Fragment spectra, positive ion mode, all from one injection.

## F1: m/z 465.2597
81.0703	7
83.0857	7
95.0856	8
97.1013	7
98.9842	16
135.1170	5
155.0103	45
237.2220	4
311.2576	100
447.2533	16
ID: Tentatively the lipid LPG 16:1 (C22H43O9P, [M+H-H2O]+). Elutes at 293 s.

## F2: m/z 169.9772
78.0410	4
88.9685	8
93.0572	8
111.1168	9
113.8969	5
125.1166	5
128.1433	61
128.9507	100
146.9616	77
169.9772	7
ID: Likely inorganic or metal-containing ion. Elutes at 294 s.

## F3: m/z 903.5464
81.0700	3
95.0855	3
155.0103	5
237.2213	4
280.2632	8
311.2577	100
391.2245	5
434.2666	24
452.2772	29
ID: Ion formula probably C42H85N2O14P2+. Likely class: Glycerophospholipids. Elutes at 295 s.

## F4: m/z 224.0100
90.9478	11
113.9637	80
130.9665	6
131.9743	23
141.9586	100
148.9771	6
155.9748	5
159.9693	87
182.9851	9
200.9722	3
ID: Likely inorganic or metal-containing ion. Elutes at 300 s.

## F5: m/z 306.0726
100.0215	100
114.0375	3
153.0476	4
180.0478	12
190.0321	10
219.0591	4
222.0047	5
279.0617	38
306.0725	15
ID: Likely formula C14H15N3OS2 ([M+H]+, ion C14H16N3OS2+). Elutes at 300 s.
Ranked candidates for C14H15N3OS2 [M+H]+: CN1C(C#N)CSC1C1CSC(c2ccccc2O)=N1 (in silico) (16%); other (84%)

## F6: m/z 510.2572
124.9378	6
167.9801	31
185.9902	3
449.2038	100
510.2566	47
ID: Candidate ion formulas, none certain: C23H46NO5P2S+ (82% of fragment height); C21H41N3O9P+ (67% of fragment height). Elutes at 303 s.

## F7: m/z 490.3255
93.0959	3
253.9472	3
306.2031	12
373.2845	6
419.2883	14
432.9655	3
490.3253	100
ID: Fragments: 419.2883 C22H40N2NaO4+, 373.2845 C23H37N2O2+. Likely formula C25H45N3O5 ([M+Na]+, ion C25H45N3NaO5+). Elutes at 307 s.

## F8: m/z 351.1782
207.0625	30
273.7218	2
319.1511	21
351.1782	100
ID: Ion formula probably C17H28NaO6+. Elutes at 307 s.

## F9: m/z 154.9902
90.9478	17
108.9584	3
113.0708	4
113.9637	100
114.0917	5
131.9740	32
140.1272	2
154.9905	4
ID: Likely inorganic or metal-containing ion. Elutes at 310 s.

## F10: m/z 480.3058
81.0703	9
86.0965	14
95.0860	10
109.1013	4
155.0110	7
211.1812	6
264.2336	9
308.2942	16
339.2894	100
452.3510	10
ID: Low-mass fragments fit 95.0860 C7H11+, 86.0965 C5H12N+, 81.0703 C6H9+. Elutes at 311 s.

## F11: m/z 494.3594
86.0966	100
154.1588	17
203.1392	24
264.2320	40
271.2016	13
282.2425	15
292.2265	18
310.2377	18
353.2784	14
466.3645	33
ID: Main product ions: 466.3645 C26H48N3O4+, 264.2320 C17H30NO+, 203.1392 C9H19N2O3+, 86.0966 C5H12N+. Likely formula C27H47N3O5 ([M+H]+, ion C27H48N3O5+). Elutes at 315 s.

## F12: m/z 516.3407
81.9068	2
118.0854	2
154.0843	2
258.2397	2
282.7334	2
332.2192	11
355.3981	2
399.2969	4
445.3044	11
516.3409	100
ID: Likely formula C27H47N3O5 ([M+Na]+, ion C27H47N3NaO5+). Elutes at 316 s.

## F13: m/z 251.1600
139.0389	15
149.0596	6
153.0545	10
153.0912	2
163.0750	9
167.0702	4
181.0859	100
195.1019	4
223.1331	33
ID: Not annotated. Elutes at 320 s.

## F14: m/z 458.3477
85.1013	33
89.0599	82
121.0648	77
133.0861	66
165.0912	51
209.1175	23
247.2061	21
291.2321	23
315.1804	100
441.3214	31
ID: [M+NH4]+ of C25H44O6; a weak lead is CCCCCCCCCc1ccc(OCCOCCOCCOCCOCCO)cc1 or something close to it. Elutes at 323 s.
Ranked candidates for C25H44O6 [M+NH4]+: CCCCCCC(C)(C)c1ccc(OCCOCCOCCOCCOCCO)cc1 (28%); CCCCCCCCCc1ccc(OCCOCCOCCOCCOCCO)cc1 (14%); other (58%)

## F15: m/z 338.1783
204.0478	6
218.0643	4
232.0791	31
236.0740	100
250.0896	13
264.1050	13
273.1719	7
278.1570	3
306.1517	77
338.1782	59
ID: Candidate ion formulas, none certain: C18H28NO3S+ (80% of fragment height). The first would be C18H27NO3S as [M+H]+. Losses from the precursor: CH4O to 306.1517. Elutes at 328 s.

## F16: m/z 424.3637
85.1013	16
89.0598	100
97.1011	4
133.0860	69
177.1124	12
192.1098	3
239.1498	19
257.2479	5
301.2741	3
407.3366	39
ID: Likely Laureth-5, CCCCCCCCCCCCOCCOCCOCCOCCOCCO or a close isomer (C22H46O6, [M+NH4]+). Likely class: Organooxygen compounds. Elutes at 329 s.
Ranked candidates for C22H46O6 [M+NH4]+: Laureth-5, CCCCCCCCCCCCOCCOCCOCCOCCOCCO (82%); other (18%)

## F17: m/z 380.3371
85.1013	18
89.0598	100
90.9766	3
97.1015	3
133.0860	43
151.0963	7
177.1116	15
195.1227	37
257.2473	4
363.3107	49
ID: Likely 3,6,9,12-Tetraoxatetracosan-1-ol, CCCCCCCCCCCCOCCOCCOCCOCCO or a close isomer (C20H42O5, [M+NH4]+). Likely class: Organooxygen compounds. Elutes at 329 s.
Ranked candidates for C20H42O5 [M+NH4]+: 3,6,9,12-Tetraoxatetracosan-1-ol, CCCCCCCCCCCCOCCOCCOCCOCCO (83%); 2-[2-[2-[2-(3-methylundecoxy)ethoxy]ethoxy]ethoxy]ethanol, CCCCCCCCC(C)CCOCCOCCOCCOCCO (6%); other (11%)

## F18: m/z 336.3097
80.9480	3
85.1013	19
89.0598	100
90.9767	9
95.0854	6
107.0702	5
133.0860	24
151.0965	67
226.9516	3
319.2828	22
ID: Likely Triethylene Glycol Monododecyl Ether, CCCCCCCCCCCCOCCOCCOCCO or a close isomer (C18H38O4, [M+NH4]+). Likely class: Organooxygen compounds. Elutes at 329 s.
Ranked candidates for C18H38O4 [M+NH4]+: Triethylene Glycol Monododecyl Ether, CCCCCCCCCCCCOCCOCCOCCO (72%); 2-[2-[2-(10-methylundecoxy)ethoxy]ethoxy]ethanol, CC(C)CCCCCCCCCOCCOCCOCCO (6%); 2-[2-[2-(3-methylundecoxy)ethoxy]ethoxy]ethanol, CCCCCCCCC(C)CCOCCOCCOCCO (5%); 2-[2-[2-(9-methylundecoxy)ethoxy]ethoxy]ethanol, CCC(C)CCCCCCCCOCCOCCOCCO (4%); 2-[2-[2-(5-methylundecoxy)ethoxy]ethoxy]ethanol, CCCCCCC(C)CCCCOCCOCCOCCO (3%); other (10%)

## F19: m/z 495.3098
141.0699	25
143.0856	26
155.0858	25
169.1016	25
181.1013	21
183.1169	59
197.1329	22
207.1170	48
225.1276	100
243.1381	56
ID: Main product ions: 243.1381 C16H19O2+, 225.1276 C16H17O+, 183.1169 C14H15+. Ion formula probably C31H43O5+. Elutes at 331 s.

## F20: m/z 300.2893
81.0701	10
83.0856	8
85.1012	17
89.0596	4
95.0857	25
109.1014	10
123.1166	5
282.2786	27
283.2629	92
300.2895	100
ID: Likely Palmitoylethanolamide, CCCCCCCCCCCCCCCC(=O)NCCO or a close isomer (C18H37NO2, [M+H]+). Likely class: Organonitrogen compounds. Elutes at 331 s.
Ranked candidates for C18H37NO2 [M+H]+: Palmitoylethanolamide, CCCCCCCCCCCCCCCC(=O)NCCO (76%); 2-aminoethyl hexadecanoate, CCCCCCCCCCCCCCCC(=O)OCCN (4%); other (20%)

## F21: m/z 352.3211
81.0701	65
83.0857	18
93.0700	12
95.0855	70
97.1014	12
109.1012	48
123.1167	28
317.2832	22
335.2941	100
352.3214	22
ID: Tentatively the lipid FA 22:3 (C22H38O2, [M+NH4]+). Elutes at 335 s.

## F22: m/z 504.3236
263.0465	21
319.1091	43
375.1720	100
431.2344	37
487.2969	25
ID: [M+NH4]+ of C29H43O4P; best candidate, uncertain: CC(C)(C)c1cc2c(c(C(C)(C)C)c1)OP(=O)(O)Oc1c(cc(C(C)(C)C)cc1C(C)(C)C)C2. Elutes at 336 s.
Ranked candidates for C29H43O4P [M+NH4]+: CC(C)(C)c1cc2c(c(C(C)(C)C)c1)OP(=O)(O)Oc1c(cc(C(C)(C)C)cc1C(C)(C)C)C2 (63%); other (37%)

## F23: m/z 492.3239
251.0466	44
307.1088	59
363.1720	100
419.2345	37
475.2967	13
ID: Peaks explained: 475.2967 C28H44O4P+, 419.2345 C24H36O4P+, 363.1720 C20H28O4P+, 307.1088 C16H20O4P+, 251.0466 C12H12O4P+. [M+NH4]+ of C28H43O4P; best candidate, uncertain: bis(2,4-ditert-butylphenyl) hydrogen phosphate, CC(C)(C)c1ccc(OP(=O)(O)Oc2ccc(C(C)(C)C)cc2C(C)(C)C)c(C(C)(C)C)c1. Elutes at 336 s.
Ranked candidates for C28H43O4P [M+NH4]+: bis(2,4-ditert-butylphenyl) hydrogen phosphate, CC(C)(C)c1ccc(OP(=O)(O)Oc2ccc(C(C)(C)C)cc2C(C)(C)C)c(C(C)(C)C)c1 (64%); bis(2,6-ditert-butylphenyl) hydrogen phosphate, CC(C)(C)c1cccc(C(C)(C)C)c1OP(=O)(O)Oc1c(C(C)(C)C)cccc1C(C)(C)C (4%); bis(3,5-ditert-butylphenyl) hydrogen phosphate, CC(C)(C)c1cc(OP(=O)(O)Oc2cc(C(C)(C)C)cc(C(C)(C)C)c2)cc(C(C)(C)C)c1 (3%); other (29%)

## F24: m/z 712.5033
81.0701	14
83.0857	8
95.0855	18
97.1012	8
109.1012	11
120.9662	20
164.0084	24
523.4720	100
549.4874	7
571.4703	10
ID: Low-mass fragments fit 109.1012 C8H13+, 95.0855 C7H11+, 81.0701 C6H9+. Elutes at 337 s.

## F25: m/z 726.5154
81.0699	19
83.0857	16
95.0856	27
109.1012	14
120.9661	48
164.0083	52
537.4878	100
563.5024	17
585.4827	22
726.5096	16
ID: Low-mass fragments fit 95.0856 C7H11+, 83.0857 C6H11+, 81.0699 C6H9+. Elutes at 337 s.

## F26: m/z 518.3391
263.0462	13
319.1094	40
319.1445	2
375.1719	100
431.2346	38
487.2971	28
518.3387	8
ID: Candidate ion formulas, none certain: C30H49NO4P+ (93% of fragment height). Losses from the precursor: CH5N to 487.2971. Elutes at 338 s.

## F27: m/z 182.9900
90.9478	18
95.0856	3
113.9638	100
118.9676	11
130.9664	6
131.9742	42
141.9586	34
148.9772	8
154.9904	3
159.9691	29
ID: Likely inorganic or metal-containing ion. Elutes at 339 s.

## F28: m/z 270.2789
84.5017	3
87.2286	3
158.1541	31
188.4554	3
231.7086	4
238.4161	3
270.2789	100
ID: Ion formula C17H36NO+; adduct and structure open. A better scan would help confirm this. Elutes at 341 s.

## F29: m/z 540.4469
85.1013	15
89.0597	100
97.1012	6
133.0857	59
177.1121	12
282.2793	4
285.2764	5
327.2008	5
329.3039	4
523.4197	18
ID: Fragments: 523.4197 C28H59O8+, 85.1013 C6H13+. [M+NH4]+ of C28H58O8; a weak lead is CCCCCCCCCCCCCCOCCOCCOCCOCCOCCOCCOCCO or something close to it. Likely class: Organooxygen compounds. Elutes at 342 s.
Ranked candidates for C28H58O8 [M+NH4]+: CCCCCCCCCCCCCCOCCOCCOCCOCCOCCOCCOCCO (51%); other (49%)

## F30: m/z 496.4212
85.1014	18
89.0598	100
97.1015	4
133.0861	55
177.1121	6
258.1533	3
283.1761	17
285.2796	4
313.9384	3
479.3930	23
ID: Main product ions: 479.3930 C26H55O7+, 283.1761 C12H27O7+, 85.1014 C6H13+. [M+NH4]+ of C26H54O7; a weak lead is 3,6,9,12,15,18-Hexaoxadotriacontan-1-ol, CCCCCCCCCCCCCCOCCOCCOCCOCCOCCOCCO or something close to it. Likely class: Organooxygen compounds. Elutes at 342 s.
Ranked candidates for C26H54O7 [M+NH4]+: 3,6,9,12,15,18-Hexaoxadotriacontan-1-ol, CCCCCCCCCCCCCCOCCOCCOCCOCCOCCOCCO (56%); other (44%)

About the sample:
Listed for the study as a whole: Pseudomonas, Bacillus
MS platform: Q Exactive
Time: 24 hours
Medium: LB
Title: Pseud Bac timecourse
